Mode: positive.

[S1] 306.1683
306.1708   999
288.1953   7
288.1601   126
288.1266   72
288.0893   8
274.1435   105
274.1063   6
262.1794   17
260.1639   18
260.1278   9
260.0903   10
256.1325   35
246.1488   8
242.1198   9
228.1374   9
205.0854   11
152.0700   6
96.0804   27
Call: Neutral losses: CH4O to 274.1435, CO2 to 262.1794, CH2O2 to 260.1639. Small ions: 96.0804 C6H10N+. No confident formula. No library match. Retention time: 223 s.

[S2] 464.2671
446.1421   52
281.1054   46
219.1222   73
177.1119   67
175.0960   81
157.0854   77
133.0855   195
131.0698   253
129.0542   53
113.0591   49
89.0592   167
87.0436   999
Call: Small ions: 157.0854 C8H13O3+, 133.0855 C6H13O3+, 131.0698 C6H11O3+, 129.0542 C6H9O3+, 89.0592 C4H9O2+, 87.0436 C4H7O2+. No confident formula. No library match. Retention time: 251 s.

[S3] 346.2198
328.2111   999 (C17H30NO5+ loss of H2O)
328.1597   149
328.1259   132
318.1369   76
310.2002   141 (C17H28NO4+ loss of 2 H2O)
300.1265   74
287.0091   155
284.2210   157 (C16H30NO3+ loss of CH2O3)
265.1072   74
263.1639   113 (C16H23O3+ loss of CH9NO3)
245.1537   100
226.9884   329
217.1590   63
190.1234   63
146.0721   195 (C10H10O+•)
120.0651   694 (C4H10NO3+)
102.0545   782 (C4H8NO2+)
60.0445   62 (C2H6NO+)
Call: C17H32NO6+; most likely C17H31NO6 as [M+H]+. No structure assigned. Retention time: 264 s.

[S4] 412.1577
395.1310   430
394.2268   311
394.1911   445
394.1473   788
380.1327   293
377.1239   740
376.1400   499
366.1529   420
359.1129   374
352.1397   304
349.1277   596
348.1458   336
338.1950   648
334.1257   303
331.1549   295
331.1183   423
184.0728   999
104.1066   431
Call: Neutral losses: NH3 to 395.1310, H2O to 394.1473, CH4O to 380.1327, CH2O2 to 366.1529. Small ions: 104.1066 C5H14NO+. No confident formula. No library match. Retention time: 296 s.

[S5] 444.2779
412.2526   110 (C18H38NO9+ loss of CH4O)
219.1218   54 (C10H19O5+)
177.1114   60 (C8H17O4+)
175.0959   71 (C8H15O4+)
157.0854   62 (C8H13O3+)
133.0854   185 (C6H13O3+)
131.0697   246 (C6H11O3+)
113.0592   205 (C6H9O2+)
89.0592   187 (C4H9O2+)
87.0435   999 (C4H7O2+)
Call: C19H42NO10+; most likely C19H38O10 as [M+NH4]+. No structure assigned. Retention time: 415 s.

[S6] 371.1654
371.1665   999 (C16H28NaO8+ precursor)
295.0808   29
269.0648   386
255.0832   339 (C10H16NaO6+ loss of C6H12O2)
255.0488   22
193.0490   101 (C10H9O4+ loss of C6H19NaO4)
157.0831   25 (C6H14NaO3+)
149.0229   219 (C8H5O3+)
103.0385   18 (C4H7O3+)
Call: C16H28NaO8+; most likely C16H28O8 as [M+Na]+. No structure assigned. Retention time: 468 s.
Ranked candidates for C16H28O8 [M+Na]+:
bis[2-(2-ethoxyethoxy)ethyl] (E)-but-2-enedioate, CCOCCOCCOC(=O)C=CC(=O)OCCOCCOCC: 11%
bis(2,2-diethoxyethyl) (Z)-but-2-enedioate, CCOC(COC(=O)C=CC(=O)OCC(OCC)OCC)OCC: 8%
CCC(CO)(CO)COC(=O)C=CC(=O)OCC(CC)(CO)CO (in silico): 6%
bis[3-(3-hydroxypropoxy)propyl] (E)-but-2-enedioate, O=C(C=CC(=O)OCCCOCCCO)OCCCOCCCO: 5%
bis(1,3-dimethoxy-2-methylpropan-2-yl) (Z)-but-2-enedioate, COCC(C)(COC)OC(=O)C=CC(=O)OC(C)(COC)COC: 3%
not listed: 67%

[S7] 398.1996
285.0960   309 (C13H17O7+ loss of C3H15NO3)
270.0966   83
229.0701   350
187.0596   228 (C8H11O5+)
157.0492   144 (C7H9O4+)
143.0699   999 (C7H11O3+)
143.0336   351 (C6H7O4+)
131.0699   95 (C6H11O3+)
113.0229   56 (C5H5O3+)
101.0593   50 (C5H9O2+)
99.0436   133 (C5H7O2+)
87.0436   72 (C4H7O2+)
73.0280   79 (C3H5O2+)
Call: Tentative composition C16H32NO10+. Retention time: 521 s.
Ranked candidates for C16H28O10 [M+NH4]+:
COC1OC(C(C)=O)C(OC2OC(CO)C(O)C(OC)C2C)C(O)C1O: 19%
COCC1OC(OC2C(OC(C)=O)OC(OC)C2OC)C(OC)C1OC: 7%
Acetyl-GPL-2 terminal disaccharide, COC1C(OC2C(O)C(C)OC(O)C2O)OC(C)C(OC(C)=O)C1OC: 7%
not listed: 67%

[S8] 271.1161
271.1146   378 (C13H19O6+ precursor)
253.1589   48
253.1202   61
243.1359   62
243.0999   55
229.1196   53
225.1270   103
225.0906   41
215.1059   55
211.1474   46
211.1117   48
197.1313   42
185.0810   66 (C9H13O4+ loss of C4H6O2)
167.0699   69 (C9H11O3+ loss of C4H8O3)
117.0175   71 (C4H5O4+ loss of C9H14O2)
99.0072   62 (C4H3O3+ loss of C9H16O3)
87.0436   999 (C4H7O2+ loss of C9H12O4)
69.0695   244 (C5H9+)
Call: Tentative composition C13H19O6+. Retention time: 535 s.

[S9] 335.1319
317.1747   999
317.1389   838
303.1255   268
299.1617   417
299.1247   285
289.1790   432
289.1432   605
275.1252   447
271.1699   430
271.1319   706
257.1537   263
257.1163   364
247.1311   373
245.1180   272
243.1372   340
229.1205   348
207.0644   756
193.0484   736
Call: Likely calcium adduct ion: CaC15H25N3OS+. Retention time: 550 s.

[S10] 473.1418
473.1426   775 (C24H25O10+ precursor)
429.1167   890 (C22H21O9+ loss of C2H4O)
385.0906   999 (C20H17O8+ loss of C4H8O2)
359.0750   317 (C18H15O8+ loss of C6H10O2)
341.0645   305 (C18H13O7+ loss of C6H12O3)
193.0489   301 (C10H9O4+)
175.0384   82 (C10H7O3+)
149.0229   377 (C8H5O3+)
Call: Tentatively O=C1OCCOCCOC(=O)c2cccc(c2)C(=O)OCCOCCOC(=O)c2cccc1c2 or a related isomer (C24H24O10, [M+H]+). Class: Carboxylic acids and derivatives. Retention time: 693 s.
Ranked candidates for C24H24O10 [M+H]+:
O=C1OCCOCCOC(=O)c2ccc(cc2)C(=O)OCCOCCOC(=O)c2ccc1cc2: 30%
O=C1OCCOCCOC(=O)c2cccc(c2)C(=O)OCCOCCOC(=O)c2cccc1c2: 10%
O=C1OCCOCCOC(=O)c2ccccc2C(=O)OCCOCCOC(=O)c2ccccc21: 5%
not listed: 55%

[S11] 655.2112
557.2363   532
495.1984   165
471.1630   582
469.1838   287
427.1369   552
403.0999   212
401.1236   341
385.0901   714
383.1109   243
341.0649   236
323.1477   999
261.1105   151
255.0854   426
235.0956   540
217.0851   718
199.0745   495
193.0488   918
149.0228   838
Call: Neutral losses: H3PO4 to 557.2363. No confident formula. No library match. Retention time: 903 s.

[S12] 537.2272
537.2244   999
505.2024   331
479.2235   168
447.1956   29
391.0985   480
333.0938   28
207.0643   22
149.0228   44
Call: Neutral losses: CH4O to 505.2024. No confident formula. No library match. Retention time: 1035 s.

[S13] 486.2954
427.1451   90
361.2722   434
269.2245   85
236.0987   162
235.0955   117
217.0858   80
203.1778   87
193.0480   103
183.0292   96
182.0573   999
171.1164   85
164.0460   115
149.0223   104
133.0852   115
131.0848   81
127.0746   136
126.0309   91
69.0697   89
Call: Small ions: 171.1164 C13H15+, 133.0852 C6H13O3+, 131.0848 C10H11+, 127.0746 C7H11O2+, 69.0697 C5H9+. No confident formula. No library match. Retention time: 1048 s.

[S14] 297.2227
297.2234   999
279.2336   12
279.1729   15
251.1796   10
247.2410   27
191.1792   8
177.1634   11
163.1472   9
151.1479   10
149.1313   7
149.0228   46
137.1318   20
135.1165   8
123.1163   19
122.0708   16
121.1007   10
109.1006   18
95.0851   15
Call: Small ions: 163.1472 C12H19+, 151.1479 C11H19+, 137.1318 C10H17+, 135.1165 C10H15+, 123.1163 C9H15+, 121.1007 C9H13+, 109.1006 C8H13+, 95.0851 C7H11+. No confident formula. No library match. Retention time: 1130 s.

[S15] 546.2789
374.2661   87
361.2722   431 (C23H37O3+ loss of C3H8NO6P)
287.2361   137 (C20H31O+)
269.2250   171 (C20H29+)
203.1787   164 (C15H23+)
189.1633   69 (C14H21+)
173.0202   176 (C3H10O6P+)
155.0100   76 (C3H8O5P+)
147.1163   75 (C11H15+)
133.1003   106 (C10H13+)
131.0852   71 (C10H11+)
121.1006   81 (C9H13+)
119.0850   104 (C9H11+)
106.0494   999 (C3H8NO3+)
98.9836   97 (H4O4P+)
95.0848   90 (C7H11+)
88.0388   407 (C3H6NO2+)
60.0439   132 (C2H6NO+)
Call: Tentatively the lipid LPS 20:4 (C26H44NO9P, [M+H]+). Retention time: 1170 s.

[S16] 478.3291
478.3292   720 (C31H44NO3+ precursor)
422.2677   455 (C27H36NO3+ loss of C4H8)
377.2700   142 (C26H35NO+•)
376.2260   79 (C25H30NO2+ loss of C6H14O)
367.2115   56
366.2053   999 (C23H28NO3+ loss of C8H16)
362.2478   70
335.2237   70
334.2162   115 (C23H28NO+ loss of C8H16O2)
320.2011   80
320.1648   284
278.1529   227 (C19H20NO+)
217.1573   71 (C15H21O+)
203.1062   98 (C13H15O2+)
173.1192   114 (C12H15N+•)
161.0958   107 (C11H13O+)
158.0961   282 (C11H12N+)
Call: Tentative composition C31H44NO3+. Retention time: 1274 s.

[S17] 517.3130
307.2622   444 (C20H35O2+)
263.2359   106 (C18H31O+)
255.0866   72
245.2257   141 (C18H29+)
193.0489   999 (C10H9O4+)
175.1481   59 (C13H19+)
161.1324   53 (C12H17+)
151.1114   41 (C10H15O+)
149.0229   90 (C8H5O3+)
147.1172   40 (C11H15+)
133.1010   42 (C10H13+)
123.1167   44 (C9H15+)
121.1008   70 (C9H13+)
119.0853   49 (C9H11+)
109.1006   113 (C8H13+)
107.0856   42 (C8H11+)
95.0854   56 (C7H11+)
81.0698   41 (C6H9+)
Call: C30H45O7+; most likely C30H44O7 as [M+H]+. No structure assigned. Retention time: 1293 s.

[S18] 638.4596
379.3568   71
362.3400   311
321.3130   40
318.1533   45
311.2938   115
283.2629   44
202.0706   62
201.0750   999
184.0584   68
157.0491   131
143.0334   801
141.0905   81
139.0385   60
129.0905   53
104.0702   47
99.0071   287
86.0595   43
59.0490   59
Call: Small ions: 157.0491 C7H9O4+, 143.0334 C6H7O4+, 141.0905 C8H13O2+, 139.0385 C7H7O3+, 129.0905 C7H13O2+, 99.0071 C4H3O3+, 59.0490 C3H7O+. No confident formula. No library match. Retention time: 1313 s.

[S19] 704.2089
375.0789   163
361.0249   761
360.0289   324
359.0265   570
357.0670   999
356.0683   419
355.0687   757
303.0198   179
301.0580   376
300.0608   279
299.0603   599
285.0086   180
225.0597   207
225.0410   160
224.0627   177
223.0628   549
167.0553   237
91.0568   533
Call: Small ions: 167.0553 C6H7N4O2+. No confident formula. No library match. Retention time: 1320 s.

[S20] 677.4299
656.4348   69
621.3423   72
599.9624   69
487.1436   73
473.2785   337 (C28H42O4P+)
421.3719   70
417.2166   709 (C24H34O4P+)
393.0650   76
362.3264   87
361.1540   612 (C20H26O4P+)
331.1912   68
315.3656   75
273.8617   72
225.2759   77
205.1581   999 (C14H21O+)
177.1269   406 (C12H17O+)
149.0957   463 (C10H13O+)
121.0649   69 (C8H9O+)
Call: C42H62O5P+; most likely C42H61O5P as [M+H]+. No structure assigned. Retention time: 1356 s.
Ranked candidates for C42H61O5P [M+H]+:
Cc1cc(CCCOP2(=O)Oc3c(cc(C(C)(C)C)cc3C(C)(C)C)-c3cc(C(C)(C)C)cc(C(C)(C)C)c3O2)cc(C(C)(C)C)c1O: 18%
not listed: 82%

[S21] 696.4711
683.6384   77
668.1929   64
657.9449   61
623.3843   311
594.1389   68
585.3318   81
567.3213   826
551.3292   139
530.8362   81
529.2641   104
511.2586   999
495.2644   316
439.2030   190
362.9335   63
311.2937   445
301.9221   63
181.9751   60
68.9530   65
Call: Ranked ion formulas (unconfirmed): C42H67NO5P+, score 0.22. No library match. Retention time: 1375 s.

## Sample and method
Source given for the study: environmental samples
Mass spectrometer: LTQ Orbitrap Elite
Preparation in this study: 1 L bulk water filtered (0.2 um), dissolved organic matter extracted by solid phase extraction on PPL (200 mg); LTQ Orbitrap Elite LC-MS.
Run details: extract: solid phase extraction, PPL 200 mg; material: bulk seawater dissolved organic matter
Project: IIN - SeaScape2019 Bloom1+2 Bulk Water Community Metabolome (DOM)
